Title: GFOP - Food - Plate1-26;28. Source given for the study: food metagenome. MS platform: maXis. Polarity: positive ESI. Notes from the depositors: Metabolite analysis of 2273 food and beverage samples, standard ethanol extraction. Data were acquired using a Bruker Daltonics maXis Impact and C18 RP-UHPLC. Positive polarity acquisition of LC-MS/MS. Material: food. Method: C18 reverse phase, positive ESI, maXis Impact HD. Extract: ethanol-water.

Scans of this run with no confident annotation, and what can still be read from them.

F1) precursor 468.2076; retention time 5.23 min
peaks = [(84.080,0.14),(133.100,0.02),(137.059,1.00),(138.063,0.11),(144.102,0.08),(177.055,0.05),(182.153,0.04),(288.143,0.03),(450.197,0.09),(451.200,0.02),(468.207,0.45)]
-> By mass alone: 144.102 C7H14NO2+, 84.080 C5H10N+. No formula scored well. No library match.

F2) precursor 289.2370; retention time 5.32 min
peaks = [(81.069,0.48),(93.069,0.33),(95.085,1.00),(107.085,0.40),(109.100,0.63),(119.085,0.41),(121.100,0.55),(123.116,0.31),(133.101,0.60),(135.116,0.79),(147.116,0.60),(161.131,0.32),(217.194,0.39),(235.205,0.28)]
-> Likely formula C16H32O4 ([M+H]+, ion C16H33O4+).
Candidates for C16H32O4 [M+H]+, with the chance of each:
- 9,16-dihydroxy-palmitic acid, O=C(O)CCCCCCCC(O)CCCCCCCO, p=0.06
- 10,16-dihydroxyhexadecanoic acid, O=C(O)CCCCCCCCC(O)CCCCCCO, p=0.05
- 8,16-dihydroxyhexadecanoic acid, O=C(O)CCCCCCC(O)CCCCCCCCO, p=0.04
- not listed, p=0.85
Assigned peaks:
- 81.069: C6H9+
- 93.069: C7H9+ (loss of C9H24O4)
- 95.085: C7H11+ (loss of C9H22O4)
- 107.085: C8H11+ (loss of C8H22O4)
- 109.100: C8H13+ (loss of C8H20O4)
- 119.085: C9H11+ (loss of C7H22O4)
- 121.100: C9H13+ (loss of C7H20O4)
- 123.116: C9H15+ (loss of C7H18O4)
- 133.101: C10H13+ (loss of C6H20O4)
- 135.116: C10H15+ (loss of C6H18O4)
- 147.116: C11H15+ (loss of C5H18O4)
- 217.194: C16H25+ (loss of H8O4)
- 235.205: C16H27O+ (loss of 3 H2O)

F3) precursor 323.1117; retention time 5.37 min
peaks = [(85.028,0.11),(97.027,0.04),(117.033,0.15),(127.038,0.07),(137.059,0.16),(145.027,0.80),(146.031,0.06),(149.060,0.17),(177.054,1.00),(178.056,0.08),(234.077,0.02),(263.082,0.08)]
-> [M+H-H2O]+ of C16H20O8; a weak lead is COc1cc(C=CC(=O)OC2C(C)OC(O)C(O)C2O)ccc1O or something close to it. Class: Cinnamic acids and derivatives.
Candidates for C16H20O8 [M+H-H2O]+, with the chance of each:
- COc1cc(C=CC(=O)OC2C(C)OC(O)C(O)C2O)ccc1O, p=0.23
- COc1cc(C=CC(=O)OC2C(O)C(C)OC(O)C2O)ccc1O, p=0.06
- COc1cc(C=CC(=O)OC2C(O)OC(C)C(O)C2O)ccc1O, p=0.06
- not listed, p=0.65
Assigned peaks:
- 85.028: C4H5O2+
- 117.033: C8H5O+
- 127.038: C6H7O3+ (loss of C10H12O4)
- 137.059: C8H9O2+ (loss of C8H10O5)
- 145.027: C9H5O2+ (loss of C7H14O5)
- 149.060: C9H9O2+ (loss of C7H10O5)
- 177.054: C10H9O3+ (loss of C6H10O4)

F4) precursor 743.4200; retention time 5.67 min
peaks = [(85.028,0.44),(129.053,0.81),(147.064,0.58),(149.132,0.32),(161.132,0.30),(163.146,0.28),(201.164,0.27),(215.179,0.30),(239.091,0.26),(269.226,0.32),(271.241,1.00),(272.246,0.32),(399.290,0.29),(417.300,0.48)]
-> Likely formula C38H62O14 ([M+H]+, ion C38H63O14+). Class: Prenol lipids.
Assigned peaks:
- 85.028: C4H5O2+
- 129.053: C6H9O3+
- 147.064: C6H11O4+
- 149.132: C11H17+
- 161.132: C12H17+
- 163.146: C12H19+
- 215.179: C16H23+
- 239.091: C12H15O5+
- 269.226: C20H29+
- 271.241: C20H31+

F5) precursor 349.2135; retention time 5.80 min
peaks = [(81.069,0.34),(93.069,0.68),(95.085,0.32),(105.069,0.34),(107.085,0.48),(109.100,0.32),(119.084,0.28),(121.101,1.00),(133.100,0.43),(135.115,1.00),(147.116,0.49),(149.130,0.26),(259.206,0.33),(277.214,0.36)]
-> By mass alone: 147.116 C11H15+, 133.100 C10H13+, 121.101 C9H13+, 119.084 C9H11+, 109.100 C8H13+, 107.085 C8H11+, 105.069 C8H9+, 95.085 C7H11+, 93.069 C7H9+, 81.069 C6H9+. No formula scored well. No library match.

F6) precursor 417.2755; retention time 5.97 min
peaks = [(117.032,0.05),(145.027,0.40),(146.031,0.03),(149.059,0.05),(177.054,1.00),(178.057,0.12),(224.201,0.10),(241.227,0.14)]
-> Likely formula C24H36N2O4 ([M+H]+, ion C24H37N2O4+).
Candidates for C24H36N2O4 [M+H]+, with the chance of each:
- C=CCCCCCCCC(=O)NCCCCNC(=O)C=Cc1ccc(O)c(OC)c1 (in silico), p=0.20
- not listed, p=0.80
Assigned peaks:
- 117.032: C8H5O+
- 145.027: C9H5O2+
- 149.059: C9H9O2+
- 177.054: C10H9O3+
- 241.227: C14H29N2O+ (loss of C10H8O3)

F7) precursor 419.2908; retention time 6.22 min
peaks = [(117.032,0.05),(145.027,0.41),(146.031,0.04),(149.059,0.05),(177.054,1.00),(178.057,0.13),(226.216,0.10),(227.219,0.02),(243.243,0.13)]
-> Likely formula C24H38N2O4 ([M+H]+, ion C24H39N2O4+).
Assigned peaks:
- 117.032: C8H5O+
- 145.027: C9H5O2+
- 149.059: C9H9O2+
- 177.054: C10H9O3+
- 226.216: C14H28NO+ (loss of C10H11NO3)

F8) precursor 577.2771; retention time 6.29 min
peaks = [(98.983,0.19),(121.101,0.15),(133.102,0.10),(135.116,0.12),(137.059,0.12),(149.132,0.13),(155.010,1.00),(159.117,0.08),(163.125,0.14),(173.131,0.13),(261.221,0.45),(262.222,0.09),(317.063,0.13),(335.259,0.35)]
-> Best ion formula, uncertain: C27H46O11P+.
Assigned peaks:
- 98.983: H4O4P+
- 121.101: C9H13+
- 135.116: C10H15+
- 137.059: C8H9O2+
- 149.132: C11H17+
- 155.010: C3H8O5P+
- 173.131: C13H17+
- 261.221: C18H29O+
- 317.063: C16H13O7+

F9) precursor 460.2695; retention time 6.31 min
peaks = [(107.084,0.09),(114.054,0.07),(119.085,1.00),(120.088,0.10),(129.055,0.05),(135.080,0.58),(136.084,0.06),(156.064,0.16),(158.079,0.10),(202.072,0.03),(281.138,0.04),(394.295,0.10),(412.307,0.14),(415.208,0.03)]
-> Best ion formula, uncertain: C26H38NO6+. A better scan would help confirm this.
Assigned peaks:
- 107.084: C8H11+
- 119.085: C9H11+
- 129.055: C6H9O3+
- 135.080: C9H11O+
- 156.064: C7H10NO3+

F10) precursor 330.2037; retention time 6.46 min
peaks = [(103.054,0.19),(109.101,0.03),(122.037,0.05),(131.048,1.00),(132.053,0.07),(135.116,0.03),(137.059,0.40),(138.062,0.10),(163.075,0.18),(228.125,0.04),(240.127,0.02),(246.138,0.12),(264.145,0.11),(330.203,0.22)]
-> [M+Na]+ of C18H29NO3; best candidate, uncertain: Dihydrocapsaicin, COc1cc(CNC(=O)CCCCCCC(C)C)ccc1O. A better scan would help confirm this.
Candidates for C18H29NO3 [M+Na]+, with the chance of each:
- Dihydrocapsaicin, COc1cc(CNC(=O)CCCCCCC(C)C)ccc1O, p=0.55
- n-vanillyldecanamide, CCCCCCCCCC(=O)NCc1ccc(O)c(OC)c1, p=0.10
- N-[(4-hydroxy-3-methoxyphenyl)methyl]-7-methylnonanamide, CCC(C)CCCCCC(=O)NCc1ccc(O)c(OC)c1, p=0.03
- not listed, p=0.32
Assigned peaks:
- 103.054: C8H7+
- 131.048: C9H7O+ (loss of C9H22NNaO2)
- 137.059: C8H9O2+ (loss of C10H20NNaO)
- 163.075: C10H11O2+ (loss of C8H18NNaO)
- 330.203: C18H29NNaO3+ (precursor)

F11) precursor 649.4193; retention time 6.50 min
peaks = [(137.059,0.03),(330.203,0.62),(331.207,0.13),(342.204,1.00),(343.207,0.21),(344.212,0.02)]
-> Likely formula C37H58N2O6 ([M+Na]+, ion C37H58N2NaO6+). Another ion of the same compound would help confirm this.

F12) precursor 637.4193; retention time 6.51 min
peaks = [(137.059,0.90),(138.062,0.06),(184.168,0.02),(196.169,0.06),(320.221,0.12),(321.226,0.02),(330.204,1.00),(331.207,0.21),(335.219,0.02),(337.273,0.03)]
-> Best ion formula, uncertain: C36H58N2NaO6+. A better scan would help confirm this.
Assigned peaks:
- 137.059: C8H9O2+
- 196.169: C12H22NO+
- 320.221: C19H30NO3+

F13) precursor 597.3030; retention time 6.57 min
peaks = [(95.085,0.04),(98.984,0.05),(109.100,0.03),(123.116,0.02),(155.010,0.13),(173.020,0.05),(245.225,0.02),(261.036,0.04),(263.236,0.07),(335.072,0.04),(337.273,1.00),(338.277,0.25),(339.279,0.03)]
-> Tentatively the lipid LPI 18:2 (C27H49O12P, [M+H]+).
Assigned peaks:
- 98.984: H4O4P+
- 155.010: C3H8O5P+
- 173.020: C3H10O6P+
- 261.036: C6H14O9P+
- 263.236: C18H31O+
- 335.072: C9H20O11P+
- 337.273: C21H37O3+

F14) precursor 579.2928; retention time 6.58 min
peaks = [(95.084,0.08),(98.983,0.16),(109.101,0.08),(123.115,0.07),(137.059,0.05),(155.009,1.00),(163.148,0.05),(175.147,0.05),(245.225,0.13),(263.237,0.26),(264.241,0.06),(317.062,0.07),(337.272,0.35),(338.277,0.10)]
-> Best ion formula, uncertain: C27H48O11P+. Class: Glycerophospholipids.
Assigned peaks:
- 95.084: C7H11+
- 98.983: H4O4P+
- 109.101: C8H13+
- 137.059: C8H9O2+
- 155.009: C3H8O5P+
- 175.147: C13H19+
- 245.225: C18H29+
- 317.062: C9H18O10P+
- 337.272: C21H37O3+

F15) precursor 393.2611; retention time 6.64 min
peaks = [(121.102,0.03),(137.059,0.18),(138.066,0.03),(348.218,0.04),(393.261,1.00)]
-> Best ion formula, uncertain: C23H37O5+.
Assigned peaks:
- 137.059: C8H9O2+
- 393.261: C23H37O5+ (precursor)
